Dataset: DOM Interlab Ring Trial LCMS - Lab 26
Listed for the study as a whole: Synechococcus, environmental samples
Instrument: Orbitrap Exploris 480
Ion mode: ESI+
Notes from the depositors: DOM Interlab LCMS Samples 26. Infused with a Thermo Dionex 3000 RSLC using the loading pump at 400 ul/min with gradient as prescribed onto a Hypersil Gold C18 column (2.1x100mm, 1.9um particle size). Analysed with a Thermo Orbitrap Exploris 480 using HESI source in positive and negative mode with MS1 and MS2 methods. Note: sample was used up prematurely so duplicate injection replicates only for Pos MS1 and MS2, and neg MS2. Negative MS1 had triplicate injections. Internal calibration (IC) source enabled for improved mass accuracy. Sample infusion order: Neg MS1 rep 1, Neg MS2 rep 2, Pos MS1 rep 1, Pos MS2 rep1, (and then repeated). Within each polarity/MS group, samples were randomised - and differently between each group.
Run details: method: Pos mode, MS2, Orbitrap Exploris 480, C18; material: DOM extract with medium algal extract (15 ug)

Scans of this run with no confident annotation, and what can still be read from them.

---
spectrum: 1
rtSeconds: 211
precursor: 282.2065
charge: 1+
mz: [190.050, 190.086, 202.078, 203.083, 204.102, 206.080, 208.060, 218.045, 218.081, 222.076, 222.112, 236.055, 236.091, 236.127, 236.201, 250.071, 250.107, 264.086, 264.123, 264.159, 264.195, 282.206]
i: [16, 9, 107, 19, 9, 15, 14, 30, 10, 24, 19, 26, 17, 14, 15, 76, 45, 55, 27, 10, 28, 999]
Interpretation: Ion formula probably C16H28NO3+.

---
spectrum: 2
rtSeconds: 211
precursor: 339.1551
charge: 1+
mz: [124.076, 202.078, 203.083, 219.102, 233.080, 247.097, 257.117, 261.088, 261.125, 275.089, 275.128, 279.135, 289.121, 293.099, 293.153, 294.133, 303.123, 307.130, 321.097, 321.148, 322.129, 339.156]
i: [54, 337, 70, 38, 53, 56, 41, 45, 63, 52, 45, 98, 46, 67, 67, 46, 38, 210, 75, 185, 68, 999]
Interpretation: The ion is C16H23N2O6+. A better scan would help confirm this.

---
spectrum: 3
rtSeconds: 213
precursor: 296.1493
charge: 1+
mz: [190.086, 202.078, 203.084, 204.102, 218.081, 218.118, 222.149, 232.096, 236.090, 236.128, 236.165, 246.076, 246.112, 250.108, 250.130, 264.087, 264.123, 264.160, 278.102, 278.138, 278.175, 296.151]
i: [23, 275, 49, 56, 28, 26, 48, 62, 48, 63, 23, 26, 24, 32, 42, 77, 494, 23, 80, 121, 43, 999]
annotation: ["C11H12NO2+ (loss of C4H10O3)", null, null, "C12H14NO2+ (loss of C3H8O3)", "C12H12NO3+ (loss of C3H10O2)", "C13H16NO2+ (loss of C2H6O3)", "C13H20NO2+ (loss of C2H2O3)", "C13H14NO3+ (loss of C2H8O2)", null, "C13H18NO3+ (loss of C2H4O2)", null, null, "C14H16NO3+ (loss of CH6O2)", "C13H16NO4+ (loss of C2H6O)", null, null, "C14H18NO4+ (loss of CH4O)", null, null, "C15H20NO4+ (loss of H2O)", null, "C15H22NO5+ precursor"]
Interpretation: Likely formula C15H21NO5 ([M+H]+, ion C15H22NO5+).

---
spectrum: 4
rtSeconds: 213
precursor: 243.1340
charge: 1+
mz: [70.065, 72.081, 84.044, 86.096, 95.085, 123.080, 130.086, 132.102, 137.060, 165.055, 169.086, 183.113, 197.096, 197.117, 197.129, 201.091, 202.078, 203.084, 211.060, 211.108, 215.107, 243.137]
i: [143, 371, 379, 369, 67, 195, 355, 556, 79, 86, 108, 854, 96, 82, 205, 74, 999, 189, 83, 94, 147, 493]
annotation: ["C4H8N+ (loss of C7H11NO4)", "C4H10N+ (loss of C7H9NO4)", "C4H6NO+ (loss of C7H13NO3)", "C5H12N+ (loss of C6H7NO4)", "C7H11+ (loss of C4H8N2O4)", "C8H11O+ (loss of C3H8N2O3)", "C6H12NO2+ (loss of C5H7NO2)", "C6H14NO2+ (loss of C5H5NO2)", "C8H9O2+ (loss of C3H10N2O2)", "C9H9O3+ (loss of C2H10N2O)", "C9H13O3+ (loss of C2H6N2O)", "C9H15N2O2+ (loss of C2H4O2)", null, null, "C10H17N2O2+ (loss of CH2O2)", null, null, null, null, "C10H15N2O3+ (loss of CH4O)", null, "C11H19N2O4+ precursor"]
Interpretation: Likely formula C11H18N2O4 ([M+H]+, ion C11H19N2O4+).

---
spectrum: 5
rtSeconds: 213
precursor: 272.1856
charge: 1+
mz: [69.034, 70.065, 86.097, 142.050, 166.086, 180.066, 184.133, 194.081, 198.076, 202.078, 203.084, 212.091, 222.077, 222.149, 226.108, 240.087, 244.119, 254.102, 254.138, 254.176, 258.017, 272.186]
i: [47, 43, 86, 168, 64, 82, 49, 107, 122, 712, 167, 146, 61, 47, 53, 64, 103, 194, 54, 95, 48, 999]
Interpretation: Mass differences fit H2O to 254.176. Fragments with one fitting formula: 142.050 C6H8NO3+, 86.097 C5H12N+, 70.065 C4H8N+, 69.034 C4H5O+.

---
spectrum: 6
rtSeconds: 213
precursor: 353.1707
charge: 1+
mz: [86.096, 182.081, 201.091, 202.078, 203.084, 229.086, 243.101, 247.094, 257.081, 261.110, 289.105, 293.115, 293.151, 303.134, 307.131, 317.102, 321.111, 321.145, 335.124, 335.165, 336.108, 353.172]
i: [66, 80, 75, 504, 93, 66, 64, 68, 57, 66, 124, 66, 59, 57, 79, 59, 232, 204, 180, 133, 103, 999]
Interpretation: Likely calcium adduct ion: CaC11H29N4O6+.

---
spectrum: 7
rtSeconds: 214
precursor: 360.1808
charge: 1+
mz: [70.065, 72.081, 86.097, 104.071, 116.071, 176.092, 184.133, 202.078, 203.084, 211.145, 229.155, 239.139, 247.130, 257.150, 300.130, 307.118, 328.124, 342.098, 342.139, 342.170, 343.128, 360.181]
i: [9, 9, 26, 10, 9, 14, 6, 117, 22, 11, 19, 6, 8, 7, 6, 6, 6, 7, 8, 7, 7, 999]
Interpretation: Fragments with one fitting formula: 116.071 C5H10NO2+, 104.071 C4H10NO2+, 86.097 C5H12N+, 72.081 C4H10N+, 70.065 C4H8N+. Often a marker: 86.097 (leucine or isoleucine immonium); isomers are possible.

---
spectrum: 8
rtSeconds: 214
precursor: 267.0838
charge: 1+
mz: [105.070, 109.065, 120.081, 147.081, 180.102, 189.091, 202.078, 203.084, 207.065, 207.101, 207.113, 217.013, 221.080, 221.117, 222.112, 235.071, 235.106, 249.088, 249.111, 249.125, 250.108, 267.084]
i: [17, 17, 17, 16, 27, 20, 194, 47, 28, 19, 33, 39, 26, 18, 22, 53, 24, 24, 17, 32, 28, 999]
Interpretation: Likely calcium adduct ion: CaC11H19N2OS+.

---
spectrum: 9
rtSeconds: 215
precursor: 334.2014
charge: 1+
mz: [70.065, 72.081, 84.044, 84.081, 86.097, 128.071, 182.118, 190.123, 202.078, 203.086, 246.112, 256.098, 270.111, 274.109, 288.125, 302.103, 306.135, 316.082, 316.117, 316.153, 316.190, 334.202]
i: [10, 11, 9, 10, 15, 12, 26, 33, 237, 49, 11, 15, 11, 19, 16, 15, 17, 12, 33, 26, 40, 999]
annotation: ["C4H8N+", "C4H10N+", null, "C5H10N+", "C5H12N+", "C6H10NO2+", "C10H16NO2+ (loss of C9H12O2)", "C12H16NO+ (loss of C7H12O3)", null, null, "C14H16NO3+ (loss of C5H12O)", null, null, null, null, null, null, null, null, null, "C19H26NO3+ (loss of H2O)", "C19H28NO4+ precursor"]
Interpretation: Ion formula probably C19H28NO4+.
Structure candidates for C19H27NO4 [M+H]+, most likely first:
Drotebanol, COc1ccc2c(c1OC)C13CCN(C)C(C2)C1(O)CCC(O)C3 0.50
something else 0.50

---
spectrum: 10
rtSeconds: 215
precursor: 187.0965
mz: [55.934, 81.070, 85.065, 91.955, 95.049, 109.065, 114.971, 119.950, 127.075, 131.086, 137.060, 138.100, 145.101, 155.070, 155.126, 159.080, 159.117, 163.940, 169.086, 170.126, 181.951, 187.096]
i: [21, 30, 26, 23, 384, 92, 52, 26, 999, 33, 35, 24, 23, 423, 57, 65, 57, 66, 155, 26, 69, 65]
annotation: [null, null, null, null, "C6H7O+ (loss of C3H8O3)", "C7H9O+ (loss of C2H6O3)", null, null, "C7H11O2+ (loss of C2H4O2)", null, null, null, null, "C8H11O3+ (loss of CH4O)", null, null, null, null, "C9H13O3+ (loss of H2O)", null, null, "C9H15O4+ precursor"]
Interpretation: Likely formula C9H14O4 ([M+H]+, ion C9H15O4+).

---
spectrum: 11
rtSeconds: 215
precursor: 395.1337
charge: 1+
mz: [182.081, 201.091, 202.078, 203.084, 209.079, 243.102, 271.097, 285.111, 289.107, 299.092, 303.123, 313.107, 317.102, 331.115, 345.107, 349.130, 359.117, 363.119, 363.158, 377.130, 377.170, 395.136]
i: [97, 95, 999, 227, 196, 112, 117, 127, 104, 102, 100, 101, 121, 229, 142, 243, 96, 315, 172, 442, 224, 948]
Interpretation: Likely formula C19H22O9 ([M+H]+, ion C19H23O9+).

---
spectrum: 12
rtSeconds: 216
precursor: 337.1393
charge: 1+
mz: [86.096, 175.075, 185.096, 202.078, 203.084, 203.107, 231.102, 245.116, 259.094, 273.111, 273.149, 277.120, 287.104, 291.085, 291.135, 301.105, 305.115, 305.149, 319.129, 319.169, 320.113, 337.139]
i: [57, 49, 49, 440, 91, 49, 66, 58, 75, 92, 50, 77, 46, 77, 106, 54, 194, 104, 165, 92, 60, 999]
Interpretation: Ion formula probably C16H21N2O6+.

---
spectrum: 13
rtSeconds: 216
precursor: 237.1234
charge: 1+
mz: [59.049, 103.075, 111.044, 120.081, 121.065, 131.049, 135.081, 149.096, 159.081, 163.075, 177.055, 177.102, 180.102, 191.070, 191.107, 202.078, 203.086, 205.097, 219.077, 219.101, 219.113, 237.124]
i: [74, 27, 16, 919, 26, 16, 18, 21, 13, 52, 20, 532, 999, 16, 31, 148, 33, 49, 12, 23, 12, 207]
annotation: ["C3H7O+ (loss of C9H10N2O2)", null, null, "C8H10N+ (loss of C4H7NO3)", null, null, null, null, null, "C10H11O2+ (loss of C2H6N2O)", null, "C10H13N2O+ (loss of C2H4O2)", "C10H14NO2+ (loss of C2H3NO)", null, null, null, null, "C11H13N2O2+ (loss of CH4O)", null, null, null, "C12H17N2O3+ precursor"]
Interpretation: [M+H]+ of C12H16N2O3; probably methyl (2S)-2-[(2-aminoacetyl)amino]-3-phenylpropanoate, COC(=O)C(Cc1ccccc1)NC(=O)CN or a near isomer. Likely class: Carboxylic acids and derivatives.
Structure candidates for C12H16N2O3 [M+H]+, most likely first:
methyl (2S)-2-[(2-aminoacetyl)amino]-3-phenylpropanoate, COC(=O)C(Cc1ccccc1)NC(=O)CN 0.73
something else 0.27

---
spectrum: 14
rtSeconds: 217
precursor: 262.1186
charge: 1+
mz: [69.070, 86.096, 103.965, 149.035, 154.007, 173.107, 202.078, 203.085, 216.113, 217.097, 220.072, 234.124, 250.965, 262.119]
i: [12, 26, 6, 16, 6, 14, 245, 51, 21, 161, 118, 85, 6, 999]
annotation: ["C5H9+ (loss of C8H7N3O3)", "C5H12N+ (loss of C8H4N2O3)", null, "C7H5N2O2+ (loss of C6H11NO)", null, "C11H13N2+ (loss of C2H3NO3)", null, null, "C12H14N3O+ (loss of CH2O2)", "C12H13N2O2+ (loss of CH3NO)", "C10H10N3O3+ (loss of C3H6)", "C12H16N3O2+ (loss of CO)", null, "C13H16N3O3+ precursor"]
Interpretation: The ion is C13H16N3O3+.

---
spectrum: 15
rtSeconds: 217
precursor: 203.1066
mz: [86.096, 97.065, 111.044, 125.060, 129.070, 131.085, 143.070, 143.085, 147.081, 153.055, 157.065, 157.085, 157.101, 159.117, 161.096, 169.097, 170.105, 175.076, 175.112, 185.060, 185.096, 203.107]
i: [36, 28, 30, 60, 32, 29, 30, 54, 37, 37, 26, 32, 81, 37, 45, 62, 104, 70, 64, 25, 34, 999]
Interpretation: Mass differences fit CO to 175.112, C2H4 to 175.076, CH2O2 to 157.101, C6H6 to 125.060. Fragments with one fitting formula: 159.117 C12H15+, 157.101 C12H13+, 143.085 C11H11+, 131.085 C10H11+, 129.070 C10H9+, 125.060 C7H9O2+, 111.044 C6H7O2+, 97.065 C6H9O+, 86.096 C5H12N+. Often a marker: 86.096 (leucine or isoleucine immonium); isomers are possible.
